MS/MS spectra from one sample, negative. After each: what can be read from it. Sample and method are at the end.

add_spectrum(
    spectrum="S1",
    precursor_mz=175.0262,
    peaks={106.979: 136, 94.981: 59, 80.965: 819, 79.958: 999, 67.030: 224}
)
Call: Reads as inorganic or metal-containing ion. It comes off at 0.7 min.

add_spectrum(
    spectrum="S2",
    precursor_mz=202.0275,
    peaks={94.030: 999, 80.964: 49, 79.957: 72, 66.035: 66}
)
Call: Tentative formulas, best first: C6H8N3O3S- (88% of fragment height). Top candidate: [M-H]- of C6H9N3O3S. Under C6H8N3O3S-: peaks explained: 94.030 C5H4NO-, 66.035 C4H4N-. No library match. It comes off at 0.7 min.

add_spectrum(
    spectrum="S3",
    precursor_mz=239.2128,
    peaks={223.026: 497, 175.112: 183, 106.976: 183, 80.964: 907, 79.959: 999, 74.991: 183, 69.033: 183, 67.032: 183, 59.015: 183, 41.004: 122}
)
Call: Fragments with one fitting formula: 41.004 C2HO-. Formula: undetermined. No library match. It comes off at 0.7 min.

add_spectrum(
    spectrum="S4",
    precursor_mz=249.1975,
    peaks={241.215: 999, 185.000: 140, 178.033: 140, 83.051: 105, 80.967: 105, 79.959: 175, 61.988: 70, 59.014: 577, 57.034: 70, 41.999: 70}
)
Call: Fragments with one fitting formula: 57.034 C3H5O-. Formula: undetermined. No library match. It comes off at 0.7 min.

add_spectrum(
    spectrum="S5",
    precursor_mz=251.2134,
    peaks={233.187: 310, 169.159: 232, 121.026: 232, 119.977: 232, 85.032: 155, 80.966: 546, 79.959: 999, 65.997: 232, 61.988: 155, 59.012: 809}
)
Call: Formula: undetermined. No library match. It comes off at 0.7 min.

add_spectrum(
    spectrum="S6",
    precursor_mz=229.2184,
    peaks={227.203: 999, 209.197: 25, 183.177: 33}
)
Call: Tentative formulas, best first: C14H29O2- (60% of fragment height). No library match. It comes off at 0.7 min.

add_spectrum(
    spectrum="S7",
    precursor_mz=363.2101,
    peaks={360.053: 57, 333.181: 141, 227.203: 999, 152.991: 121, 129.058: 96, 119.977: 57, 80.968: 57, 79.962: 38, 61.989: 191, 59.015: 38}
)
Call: Tentative formulas, best first: C16H31N2O7- (60% of fragment height). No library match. It comes off at 0.7 min.

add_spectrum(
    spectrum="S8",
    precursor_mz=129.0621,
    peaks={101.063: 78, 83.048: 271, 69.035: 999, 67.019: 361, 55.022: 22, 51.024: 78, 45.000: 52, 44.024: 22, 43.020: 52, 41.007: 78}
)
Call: Formula: undetermined. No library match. It comes off at 0.8 min.

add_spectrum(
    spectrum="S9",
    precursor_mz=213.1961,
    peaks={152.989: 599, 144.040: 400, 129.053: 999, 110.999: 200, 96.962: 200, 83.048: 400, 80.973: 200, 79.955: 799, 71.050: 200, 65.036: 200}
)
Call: Formula: undetermined. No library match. It comes off at 0.8 min.

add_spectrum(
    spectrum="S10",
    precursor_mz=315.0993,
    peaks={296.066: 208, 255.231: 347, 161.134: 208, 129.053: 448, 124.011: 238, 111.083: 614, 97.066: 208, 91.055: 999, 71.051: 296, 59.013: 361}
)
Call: Fragments with one fitting formula: 59.013 C2H3O2-. Formula: undetermined. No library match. It comes off at 0.8 min.

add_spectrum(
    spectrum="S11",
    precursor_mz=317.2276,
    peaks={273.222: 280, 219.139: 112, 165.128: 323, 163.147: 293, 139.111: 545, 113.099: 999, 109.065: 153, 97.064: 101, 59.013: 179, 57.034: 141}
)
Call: Fragments with one fitting formula: 59.013 C2H3O2-, 57.034 C3H5O-. Formula: undetermined. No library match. It comes off at 0.8 min.

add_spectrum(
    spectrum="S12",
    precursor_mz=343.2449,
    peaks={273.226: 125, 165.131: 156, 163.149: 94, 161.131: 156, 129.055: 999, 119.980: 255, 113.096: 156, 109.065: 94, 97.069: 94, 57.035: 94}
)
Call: Fragments with one fitting formula: 165.131 C11H17O-, 57.035 C3H5O-. Formula: undetermined. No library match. It comes off at 0.8 min.

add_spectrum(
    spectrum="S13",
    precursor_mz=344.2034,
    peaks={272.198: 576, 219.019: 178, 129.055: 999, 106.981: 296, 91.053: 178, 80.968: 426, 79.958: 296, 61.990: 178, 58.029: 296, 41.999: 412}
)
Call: Fragments with one fitting formula: 58.029 C2H4NO-. Formula: undetermined. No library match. It comes off at 0.8 min.

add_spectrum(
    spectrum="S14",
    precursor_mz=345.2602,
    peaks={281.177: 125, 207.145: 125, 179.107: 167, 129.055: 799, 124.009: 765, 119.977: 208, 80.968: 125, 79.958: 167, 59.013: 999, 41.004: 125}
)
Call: Fragments with one fitting formula: 59.013 C2H3O2-, 41.004 C2HO-. Formula: undetermined. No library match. It comes off at 0.8 min.

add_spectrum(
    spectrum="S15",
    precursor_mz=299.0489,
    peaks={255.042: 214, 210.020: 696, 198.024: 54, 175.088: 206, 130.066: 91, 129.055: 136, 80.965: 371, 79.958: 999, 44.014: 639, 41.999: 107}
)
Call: Tentative formulas, best first: C15H11N2O3S- (74% of fragment height). Top candidate: [M-H]- of C15H12N2O3S. Under C15H11N2O3S-: fragments: 80.965 HO3S-, 44.014 CH2NO-, 41.999 CNO-. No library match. It comes off at 0.8 min.

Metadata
Source: Haliotis discus hannai
MS platform: ABI Sciex 5600 TripleTOF
Sample metadata: treatment: 31 °C acute heat for 3 hours; acclimation: 30 °C for 62 days; method: negative ion mode, HILIC; material: hepatopancreas; chromatography: HILIC; Acquity UPLC BEH Amide (100 x 2.1mm, 1.7µm); heat exposure: group H exposure to 31°C for 3hours
Project: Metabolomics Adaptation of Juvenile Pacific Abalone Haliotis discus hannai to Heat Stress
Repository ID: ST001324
